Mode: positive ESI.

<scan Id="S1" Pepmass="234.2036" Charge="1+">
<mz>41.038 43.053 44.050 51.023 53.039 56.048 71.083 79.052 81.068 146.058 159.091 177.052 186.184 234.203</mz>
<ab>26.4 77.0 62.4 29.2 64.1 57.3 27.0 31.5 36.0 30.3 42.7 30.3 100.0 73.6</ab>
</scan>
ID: Low-mass fragments fit 71.083 C5H11+, 43.053 C3H7+. Formula candidates: C12H28NO3+ (78% of fragment height). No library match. Eluted at 8.1 min. Collision energy 20.

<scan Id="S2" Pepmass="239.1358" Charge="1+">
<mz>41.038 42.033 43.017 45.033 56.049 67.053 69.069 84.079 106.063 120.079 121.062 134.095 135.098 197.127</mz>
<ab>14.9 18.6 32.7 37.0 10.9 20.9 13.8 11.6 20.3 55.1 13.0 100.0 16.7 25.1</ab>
<label>"C3H5+" "C2H4N+" "C2H3O+" "C2H5O+" "C3H6N+" "C5H7+" "C5H9+" "C5H10N+" "C7H8N+" "C8H10N+" "C8H9O+" "C9H12N+" "" "C10H17N2O2+"</label>
</scan>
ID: Likely formula C12H18N2O3 ([M+H]+, ion C12H19N2O3+). A better scan would help confirm this. (p = 0.87). Eluted at 8.2 min. Collision energy 20.
Structure candidates for C12H18N2O3 [M+H]+, most likely first: CC(=O)NC(CCCCn1cccc1)C(=O)O (in silico) (0.10); CC(=O)c1cccn1CCCCC(N)C(=O)O (in silico) (0.05); other (0.85)

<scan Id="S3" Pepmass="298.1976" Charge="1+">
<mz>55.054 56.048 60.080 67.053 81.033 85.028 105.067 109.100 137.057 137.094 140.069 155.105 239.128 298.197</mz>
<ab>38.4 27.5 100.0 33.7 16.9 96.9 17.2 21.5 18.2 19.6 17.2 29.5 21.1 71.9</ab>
<label>"C4H7+" "C3H6N+" "C3H10N+" "C5H7+" "C5H5O+" "C4H5O2+" "" "C8H13+" "" "C9H13O+" "C7H10NO2+" "C9H15O2+" "C13H19O4+" "precursor"</label>
</scan>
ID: Ion formula probably C16H28NO4+. Likely class: Fatty Acyls. (p = 0.77). Eluted at 8.2 min. Collision energy 20.

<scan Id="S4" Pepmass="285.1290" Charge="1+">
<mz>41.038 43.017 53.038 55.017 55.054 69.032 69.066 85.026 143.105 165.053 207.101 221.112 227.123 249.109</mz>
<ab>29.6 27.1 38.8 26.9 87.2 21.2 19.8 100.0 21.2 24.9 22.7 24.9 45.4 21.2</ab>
<label>"C3H5+" "C2H3O+" "C4H5+" "C3H3O+" "C4H7+" "C4H5O+" "" "C4H5O2+" "C8H15O2+" "C9H9O3+" "C12H15O3+" "" "" "C14H17O4+"</label>
</scan>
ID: Ion formula probably C14H21O6+. A better scan would help confirm this. (p = 0.75). Eluted at 8.2 min. Collision energy 20.

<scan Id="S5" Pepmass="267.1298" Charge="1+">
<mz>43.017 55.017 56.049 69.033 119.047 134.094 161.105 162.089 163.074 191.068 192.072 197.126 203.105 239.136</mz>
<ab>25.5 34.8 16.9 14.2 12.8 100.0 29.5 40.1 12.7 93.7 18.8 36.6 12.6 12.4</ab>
<label>"C2H3O+" "C3H3O+" "C3H6N+" "C4H5O+" "C8H7O+" "C9H12N+" "" "C10H12NO+" "C10H11O2+" "C11H11O3+" "" "C10H17N2O2+" "" "C12H19N2O3+"</label>
</scan>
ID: Ion formula probably C13H19N2O4+. This spectrum alone may not be enough to confirm it. (p = 0.60). Eluted at 8.2 min. Collision energy 20.
Structure candidates for C13H18N2O4 [M+H]+, most likely first: COC(=O)c1cc(NC(CC(C)C)C(=O)O)ccn1 (0.11); COC(=O)c1ccc(NC(CC(C)C)C(=O)O)cn1 (in silico) (0.09); other (0.80)

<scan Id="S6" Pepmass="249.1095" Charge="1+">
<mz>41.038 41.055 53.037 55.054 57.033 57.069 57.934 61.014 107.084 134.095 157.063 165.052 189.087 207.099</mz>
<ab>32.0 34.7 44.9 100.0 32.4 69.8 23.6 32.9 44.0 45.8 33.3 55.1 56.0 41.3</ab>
<label>"C3H5+" "" "C4H5+" "C4H7+" "C3H5O+" "C4H9+" "" "" "C8H11+" "" "C11H9O+" "" "" "C12H15O3+"</label>
</scan>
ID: The ion is C14H17O4+. A better scan would help confirm this. (p = 0.92) The spectrum may be mixed. Eluted at 8.2 min. Collision energy 20.

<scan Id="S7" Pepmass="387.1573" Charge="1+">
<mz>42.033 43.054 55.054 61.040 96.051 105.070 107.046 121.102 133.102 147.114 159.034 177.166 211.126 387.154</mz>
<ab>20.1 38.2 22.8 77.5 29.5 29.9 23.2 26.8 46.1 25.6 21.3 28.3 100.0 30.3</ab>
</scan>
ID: Losses from the precursor: C6H8O6 to 211.126. Low-mass fragments fit 121.102 C9H13+, 55.054 C4H7+, 43.054 C3H7+, 42.033 C2H4N+. No confident formula. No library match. Eluted at 8.2 min. Collision energy 20.

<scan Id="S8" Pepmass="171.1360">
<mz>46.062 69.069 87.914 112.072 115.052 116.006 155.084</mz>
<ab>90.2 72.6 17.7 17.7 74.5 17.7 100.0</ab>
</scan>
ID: The ion is C10H19O2+. A better scan would help confirm this. Some main peaks are unassigned, so the spectrum may be mixed. Eluted at 8.2 min. Collision energy 20.

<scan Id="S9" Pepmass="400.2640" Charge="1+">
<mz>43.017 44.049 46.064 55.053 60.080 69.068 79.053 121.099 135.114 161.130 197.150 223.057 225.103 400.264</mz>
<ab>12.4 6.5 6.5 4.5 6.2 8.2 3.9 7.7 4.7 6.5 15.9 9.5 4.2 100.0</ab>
<label>"C2H3O+" "C2H6N+" "C2H8N+" "C4H7+" "C3H10N+" "C5H9+" "C6H7+" "C9H13+" "C10H15+" "C12H17+" "" "" "" "precursor"</label>
</scan>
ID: Ion formula probably C21H38NO6+. A better scan would help confirm this. (p = 0.71). Eluted at 8.2 min. Collision energy 20.

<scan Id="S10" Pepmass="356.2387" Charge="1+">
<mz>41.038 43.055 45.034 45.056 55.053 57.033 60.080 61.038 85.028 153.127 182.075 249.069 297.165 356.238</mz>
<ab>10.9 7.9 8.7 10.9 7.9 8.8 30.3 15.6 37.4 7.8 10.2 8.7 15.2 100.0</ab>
<label>"C3H5+" "C3H7+" "C2H5O+" "" "C4H7+" "C3H5O+" "C3H10N+" "" "C4H5O2+" "C10H17O+" "" "" "C16H25O5+" "precursor"</label>
</scan>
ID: Ion formula probably C19H34NO5+. A better scan would help confirm this. (p = 0.89). Eluted at 8.2 min. Collision energy 20.

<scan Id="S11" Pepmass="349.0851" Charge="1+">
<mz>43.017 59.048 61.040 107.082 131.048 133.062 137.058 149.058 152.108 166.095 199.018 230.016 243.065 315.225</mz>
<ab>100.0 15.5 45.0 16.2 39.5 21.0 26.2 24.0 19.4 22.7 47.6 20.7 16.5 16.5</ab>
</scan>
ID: Low-mass fragments fit 152.108 C9H14NO+, 59.048 C3H7O+, 43.017 C2H3O+. No confident formula. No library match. Eluted at 8.2 min. Collision energy 20.

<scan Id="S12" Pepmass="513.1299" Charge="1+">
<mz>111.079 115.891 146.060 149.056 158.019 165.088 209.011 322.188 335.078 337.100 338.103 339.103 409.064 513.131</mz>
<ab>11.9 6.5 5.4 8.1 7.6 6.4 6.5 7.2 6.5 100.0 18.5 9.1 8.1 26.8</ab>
<label>"" "" "" "C7H10NaO2+" "" "" "" "" "C16H15O8+" "C18H18NaO5+" "" "" "" "precursor"</label>
</scan>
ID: Ion formula probably C24H26NaO11+. This ion alone may not settle the call. (p = 0.63). Eluted at 8.2 min. Collision energy 20.

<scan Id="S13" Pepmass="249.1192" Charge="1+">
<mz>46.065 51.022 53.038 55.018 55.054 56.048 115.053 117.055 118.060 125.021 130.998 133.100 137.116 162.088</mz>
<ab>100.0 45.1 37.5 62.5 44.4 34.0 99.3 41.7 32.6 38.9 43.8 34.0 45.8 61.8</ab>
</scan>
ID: Low-mass fragments fit 56.048 C3H6N+, 55.054 C4H7+, 55.018 C3H3O+, 46.065 C2H8N+. Formula candidates: C11H18N2NaO3+ (84% of fragment height). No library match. Eluted at 8.2 min. Collision energy 20.

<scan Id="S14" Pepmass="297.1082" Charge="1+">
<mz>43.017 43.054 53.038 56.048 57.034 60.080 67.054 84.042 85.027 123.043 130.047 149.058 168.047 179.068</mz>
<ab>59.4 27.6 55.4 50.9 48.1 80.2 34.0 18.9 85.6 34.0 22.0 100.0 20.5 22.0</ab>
<label>"C2H3O+" "C3H7+" "C4H5+" "" "C3H5O+" "" "C5H7+" "" "C4H5O2+" "C7H7O2+" "" "C9H9O2+" "" "C10H11O3+"</label>
</scan>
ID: Ion formula probably C18H17O4+. (p = 0.82). Eluted at 8.2 min. Collision energy 20.

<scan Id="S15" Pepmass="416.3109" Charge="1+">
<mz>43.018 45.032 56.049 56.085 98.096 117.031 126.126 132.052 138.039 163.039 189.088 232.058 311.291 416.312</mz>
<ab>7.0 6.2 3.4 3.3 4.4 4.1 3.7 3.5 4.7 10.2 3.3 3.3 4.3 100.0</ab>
<label>"C2H3O+" "C2H5O+" "C3H6N+" "" "C6H12N+" "C8H5O+" "C8H16N+" "" "" "C9H7O3+" "C12H13O2+" "" "C20H39O2+" "precursor"</label>
</scan>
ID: Ion formula probably C26H42NO3+. A better scan would help confirm this. (p = 0.80). Eluted at 8.2 min. Collision energy 20.

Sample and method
Organism: Homo sapiens
MS platform: Bruker TIMS tof MS
Sample metadata: extract: FASP filtrate; material: urine; factor: Metabolite peak Area; sample source: Urine
Title: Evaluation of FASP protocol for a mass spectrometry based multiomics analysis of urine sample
